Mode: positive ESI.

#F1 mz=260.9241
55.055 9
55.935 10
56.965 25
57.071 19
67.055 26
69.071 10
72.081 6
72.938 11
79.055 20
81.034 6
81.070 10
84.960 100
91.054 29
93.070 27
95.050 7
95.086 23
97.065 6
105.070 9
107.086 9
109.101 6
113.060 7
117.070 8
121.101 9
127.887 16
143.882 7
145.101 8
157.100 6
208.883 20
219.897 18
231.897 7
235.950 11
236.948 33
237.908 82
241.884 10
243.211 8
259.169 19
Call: By mass alone: 57.071 C4H9+, 55.055 C4H7+. Observed at 0.5 min.

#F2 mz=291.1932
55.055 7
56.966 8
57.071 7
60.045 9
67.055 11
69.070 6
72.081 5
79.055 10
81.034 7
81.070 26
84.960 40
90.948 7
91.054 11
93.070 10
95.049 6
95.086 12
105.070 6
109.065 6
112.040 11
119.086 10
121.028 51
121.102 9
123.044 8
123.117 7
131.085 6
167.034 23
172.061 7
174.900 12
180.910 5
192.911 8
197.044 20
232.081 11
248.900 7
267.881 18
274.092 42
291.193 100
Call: Ion formula C16H28NaO3+; adduct and structure open. This ion alone may not settle the call. Observed at 1.0 min.

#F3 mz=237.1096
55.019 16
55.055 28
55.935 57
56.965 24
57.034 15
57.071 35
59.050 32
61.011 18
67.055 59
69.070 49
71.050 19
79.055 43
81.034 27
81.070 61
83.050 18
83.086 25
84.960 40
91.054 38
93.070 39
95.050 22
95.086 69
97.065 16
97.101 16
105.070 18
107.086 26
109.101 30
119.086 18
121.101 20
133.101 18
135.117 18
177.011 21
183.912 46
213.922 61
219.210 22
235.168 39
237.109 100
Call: By mass alone: 135.117 C10H15+, 121.101 C9H13+, 109.101 C8H13+, 107.086 C8H11+, 97.101 C7H13+, 97.065 C6H9O+, 95.086 C7H11+, 95.050 C6H7O+, 93.070 C7H9+, 83.086 C6H11+, 83.050 C5H7O+, 81.070 C6H9+, 81.034 C5H5O+, 79.055 C6H7+, 71.050 C4H7O+, 69.070 C5H9+, 67.055 C5H7+, 59.050 C3H7O+, 57.071 C4H9+, 57.034 C3H5O+, 55.055 C4H7+, 55.019 C3H3O+. Observed at 2.2 min.

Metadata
Instrument: Q Exactive
Run type: blank
Method: C8 column, positive mode, Q Exactive
Data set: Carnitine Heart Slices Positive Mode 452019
